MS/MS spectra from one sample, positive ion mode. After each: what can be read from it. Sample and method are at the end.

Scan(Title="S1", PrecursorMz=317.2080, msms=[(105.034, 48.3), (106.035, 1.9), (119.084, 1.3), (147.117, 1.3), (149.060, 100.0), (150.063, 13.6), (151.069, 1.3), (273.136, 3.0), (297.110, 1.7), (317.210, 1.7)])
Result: Tentatively the lipid FA 18:3;O (C18H30O3, [M+Na]+). This ion alone may not settle the call. (p = 0.57). Observed at 6.9 min.
Peak formulas, by exact mass: 317.210 C18H30NaO3+ (precursor) | 149.060 C9H9O2+ (loss of C9H21NaO) | 105.034 C7H5O+

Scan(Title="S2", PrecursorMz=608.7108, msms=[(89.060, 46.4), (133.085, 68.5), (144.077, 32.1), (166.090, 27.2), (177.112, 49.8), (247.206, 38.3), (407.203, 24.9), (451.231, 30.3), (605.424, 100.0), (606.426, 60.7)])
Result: Small ions: 89.060 C4H9O2+. Formula: undetermined. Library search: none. Observed at 6.9 min.

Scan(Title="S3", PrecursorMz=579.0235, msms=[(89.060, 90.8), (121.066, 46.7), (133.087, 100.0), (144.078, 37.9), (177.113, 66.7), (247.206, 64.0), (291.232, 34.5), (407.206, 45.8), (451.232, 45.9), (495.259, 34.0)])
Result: Small ions: 89.060 C4H9O2+. Formula: undetermined. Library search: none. Observed at 6.9 min.

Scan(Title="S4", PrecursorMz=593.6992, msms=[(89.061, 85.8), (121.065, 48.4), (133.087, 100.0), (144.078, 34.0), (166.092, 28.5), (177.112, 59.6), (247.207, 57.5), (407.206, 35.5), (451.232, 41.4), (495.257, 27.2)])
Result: Small ions: 89.061 C4H9O2+. Formula: undetermined. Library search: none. Observed at 6.9 min.

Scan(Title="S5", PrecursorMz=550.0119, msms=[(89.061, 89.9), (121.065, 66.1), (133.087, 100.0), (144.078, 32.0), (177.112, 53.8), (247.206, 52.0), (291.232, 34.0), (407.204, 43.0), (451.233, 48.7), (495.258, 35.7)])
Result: Small ions: 89.061 C4H9O2+. Formula: undetermined. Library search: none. Observed at 6.9 min.

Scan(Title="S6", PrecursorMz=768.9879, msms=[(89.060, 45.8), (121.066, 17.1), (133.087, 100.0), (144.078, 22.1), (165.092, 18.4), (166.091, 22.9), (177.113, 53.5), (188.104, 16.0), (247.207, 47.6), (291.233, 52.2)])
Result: Small ions: 89.060 C4H9O2+. Formula: undetermined. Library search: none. Observed at 6.9 min.

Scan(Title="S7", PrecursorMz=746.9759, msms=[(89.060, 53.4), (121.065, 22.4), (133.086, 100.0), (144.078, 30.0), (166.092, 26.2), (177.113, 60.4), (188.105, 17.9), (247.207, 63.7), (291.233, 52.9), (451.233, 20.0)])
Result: Small ions: 89.060 C4H9O2+. Formula: undetermined. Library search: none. Observed at 6.9 min.

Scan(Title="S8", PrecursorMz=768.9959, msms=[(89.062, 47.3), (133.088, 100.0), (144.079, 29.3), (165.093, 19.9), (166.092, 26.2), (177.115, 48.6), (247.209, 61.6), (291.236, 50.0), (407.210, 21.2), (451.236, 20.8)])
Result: Small ions: 89.062 C4H9O2+. Formula: undetermined. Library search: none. Observed at 7.0 min.

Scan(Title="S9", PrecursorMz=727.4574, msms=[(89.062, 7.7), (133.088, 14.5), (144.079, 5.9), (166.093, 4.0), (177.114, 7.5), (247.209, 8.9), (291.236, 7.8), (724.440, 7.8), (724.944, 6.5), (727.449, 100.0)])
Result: Small ions: 89.062 C4H9O2+. Formula: undetermined. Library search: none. Observed at 7.0 min.

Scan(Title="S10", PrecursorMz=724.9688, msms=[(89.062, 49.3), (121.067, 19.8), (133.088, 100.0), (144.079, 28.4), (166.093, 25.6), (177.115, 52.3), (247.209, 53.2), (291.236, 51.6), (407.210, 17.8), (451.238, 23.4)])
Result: Small ions: 89.062 C4H9O2+. Formula: undetermined. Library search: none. Observed at 7.0 min.

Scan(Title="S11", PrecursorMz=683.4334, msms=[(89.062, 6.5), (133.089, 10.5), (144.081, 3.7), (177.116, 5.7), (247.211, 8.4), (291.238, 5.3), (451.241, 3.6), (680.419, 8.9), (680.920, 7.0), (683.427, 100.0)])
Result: Tentative composition C35H64NaO11+. This scan alone may not settle the call. Observed at 7.0 min.

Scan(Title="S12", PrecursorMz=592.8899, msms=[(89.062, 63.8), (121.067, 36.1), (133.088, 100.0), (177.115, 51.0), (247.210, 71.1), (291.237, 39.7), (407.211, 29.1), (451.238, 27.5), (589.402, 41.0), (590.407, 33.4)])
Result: Formula: undetermined. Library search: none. Observed at 7.0 min.

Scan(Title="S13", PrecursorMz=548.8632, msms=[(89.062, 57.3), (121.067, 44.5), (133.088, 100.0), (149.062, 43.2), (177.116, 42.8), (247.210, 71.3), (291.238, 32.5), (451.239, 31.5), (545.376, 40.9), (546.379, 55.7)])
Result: Formula: undetermined. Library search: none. Observed at 7.1 min.

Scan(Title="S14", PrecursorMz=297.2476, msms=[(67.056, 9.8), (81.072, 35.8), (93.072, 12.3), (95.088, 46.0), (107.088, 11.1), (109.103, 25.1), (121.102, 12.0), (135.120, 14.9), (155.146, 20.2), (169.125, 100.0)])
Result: Formula: undetermined. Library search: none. Observed at 7.1 min.

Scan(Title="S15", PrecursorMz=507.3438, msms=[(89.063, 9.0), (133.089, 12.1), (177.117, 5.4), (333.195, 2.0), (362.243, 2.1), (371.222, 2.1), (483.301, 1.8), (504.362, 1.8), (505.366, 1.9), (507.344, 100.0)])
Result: Tentative composition C26H52O7P+. This ion alone may not settle the call. Observed at 7.2 min.

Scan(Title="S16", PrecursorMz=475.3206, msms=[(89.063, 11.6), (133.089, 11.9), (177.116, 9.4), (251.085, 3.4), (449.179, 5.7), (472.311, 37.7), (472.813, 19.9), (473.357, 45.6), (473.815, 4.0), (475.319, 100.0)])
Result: Tentative composition C27H43N2O5+. The call may need more than this one scan. Observed at 7.2 min.

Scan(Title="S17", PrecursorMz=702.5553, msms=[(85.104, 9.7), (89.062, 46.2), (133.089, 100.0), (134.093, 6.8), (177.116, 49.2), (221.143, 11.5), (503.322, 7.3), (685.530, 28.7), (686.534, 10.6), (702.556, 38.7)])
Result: Precursor loses NH3 to 685.530. Formula: undetermined. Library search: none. Observed at 7.3 min.

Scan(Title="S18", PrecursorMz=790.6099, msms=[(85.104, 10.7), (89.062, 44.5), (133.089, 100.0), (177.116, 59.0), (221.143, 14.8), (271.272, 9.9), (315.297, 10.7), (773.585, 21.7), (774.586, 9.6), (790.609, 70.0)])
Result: Precursor loses NH3 to 773.585. Formula: undetermined. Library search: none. Observed at 7.3 min.

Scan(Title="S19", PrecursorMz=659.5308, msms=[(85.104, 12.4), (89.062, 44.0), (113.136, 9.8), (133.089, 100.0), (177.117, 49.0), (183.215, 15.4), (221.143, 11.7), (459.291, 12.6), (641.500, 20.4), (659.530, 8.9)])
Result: Tentative composition C39H72NaO6+. The call may need more than this one scan. Much of the strong signal is not assigned to this ion. Observed at 7.4 min.

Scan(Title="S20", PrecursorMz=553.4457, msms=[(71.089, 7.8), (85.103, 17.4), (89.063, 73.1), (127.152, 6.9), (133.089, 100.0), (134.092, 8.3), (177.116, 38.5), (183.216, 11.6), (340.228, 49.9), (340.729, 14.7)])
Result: Tentative composition C28H61N2O8+. This ion alone may not settle the call. (p = 0.85). Observed at 7.5 min.
Peak formulas, by exact mass: 85.103 C6H13+

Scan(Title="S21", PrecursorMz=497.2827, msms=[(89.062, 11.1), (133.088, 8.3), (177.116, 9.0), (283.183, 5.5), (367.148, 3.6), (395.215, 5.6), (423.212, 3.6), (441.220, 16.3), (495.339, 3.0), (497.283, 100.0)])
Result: Precursor loses C4H8 to 441.220. Formula: undetermined. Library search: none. Observed at 7.7 min.

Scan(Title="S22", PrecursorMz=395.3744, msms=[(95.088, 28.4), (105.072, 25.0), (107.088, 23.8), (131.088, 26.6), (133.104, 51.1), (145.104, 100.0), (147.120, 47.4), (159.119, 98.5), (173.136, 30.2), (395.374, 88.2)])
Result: Small ions: 107.088 C8H11+, 95.088 C7H11+. Formula: undetermined. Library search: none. Observed at 7.8 min.

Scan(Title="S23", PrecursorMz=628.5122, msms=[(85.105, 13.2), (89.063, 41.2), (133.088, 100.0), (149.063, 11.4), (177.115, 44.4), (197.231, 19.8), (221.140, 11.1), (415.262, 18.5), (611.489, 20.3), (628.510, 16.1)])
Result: Precursor loses NH3 to 611.489. Formula: undetermined. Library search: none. Observed at 7.9 min.

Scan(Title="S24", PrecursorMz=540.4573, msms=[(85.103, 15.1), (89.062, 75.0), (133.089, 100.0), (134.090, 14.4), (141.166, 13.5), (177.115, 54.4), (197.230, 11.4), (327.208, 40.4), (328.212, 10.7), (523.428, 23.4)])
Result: Tentative composition C32H62NO5+. This scan alone may not settle the call. (p = 0.65). Observed at 7.9 min.
Peak formulas, by exact mass: 85.103 C6H13+

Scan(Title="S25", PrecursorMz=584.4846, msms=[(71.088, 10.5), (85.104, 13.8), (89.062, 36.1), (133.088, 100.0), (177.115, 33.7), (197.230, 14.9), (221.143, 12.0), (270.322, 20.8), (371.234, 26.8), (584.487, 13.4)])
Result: Tentative composition C34H66NO6+. The call may need more than this one scan. (p = 0.53). Observed at 7.9 min.

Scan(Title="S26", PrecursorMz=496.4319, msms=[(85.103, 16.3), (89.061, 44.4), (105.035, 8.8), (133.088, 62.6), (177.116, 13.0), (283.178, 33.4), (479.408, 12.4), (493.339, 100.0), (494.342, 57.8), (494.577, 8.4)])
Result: Precursor loses NH3 to 479.408. Small ions: 89.061 C4H9O2+. Formula: undetermined. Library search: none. Observed at 7.9 min.

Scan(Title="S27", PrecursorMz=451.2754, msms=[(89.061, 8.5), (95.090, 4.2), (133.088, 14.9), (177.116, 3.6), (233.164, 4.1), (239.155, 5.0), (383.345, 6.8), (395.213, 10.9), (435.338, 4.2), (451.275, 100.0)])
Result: Precursor loses C4H8 to 395.213. Small ions: 89.061 C4H9O2+. Formula: undetermined. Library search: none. Observed at 7.9 min.

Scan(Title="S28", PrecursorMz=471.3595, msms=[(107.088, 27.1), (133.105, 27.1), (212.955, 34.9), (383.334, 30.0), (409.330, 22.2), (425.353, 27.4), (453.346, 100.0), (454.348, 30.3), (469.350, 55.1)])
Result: Tentative composition C29H47N2O3+. This scan alone may not settle the call. (p = 0.90). Observed at 7.9 min.
Peak formulas, by exact mass: 453.346 C29H45N2O2+ (loss of H2O) | 425.353 C28H45N2O+ (loss of CH2O2) | 383.334 C27H43O+ (loss of C2H4N2O2)

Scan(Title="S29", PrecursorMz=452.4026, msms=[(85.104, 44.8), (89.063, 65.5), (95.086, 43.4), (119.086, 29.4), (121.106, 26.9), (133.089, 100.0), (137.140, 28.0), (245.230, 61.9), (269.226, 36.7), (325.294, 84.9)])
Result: Small ions: 95.086 C7H11+. Formula: undetermined. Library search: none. Observed at 7.9 min.

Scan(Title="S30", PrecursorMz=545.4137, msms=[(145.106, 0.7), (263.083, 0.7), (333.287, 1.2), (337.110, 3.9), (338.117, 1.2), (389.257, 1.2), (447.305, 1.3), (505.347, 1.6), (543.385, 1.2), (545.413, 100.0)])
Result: Tentative composition C32H58NaO5+. This ion alone may not settle the call. Observed at 8.0 min.

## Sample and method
Sample origin: Homo sapiens
Instrument: maXis
Preparation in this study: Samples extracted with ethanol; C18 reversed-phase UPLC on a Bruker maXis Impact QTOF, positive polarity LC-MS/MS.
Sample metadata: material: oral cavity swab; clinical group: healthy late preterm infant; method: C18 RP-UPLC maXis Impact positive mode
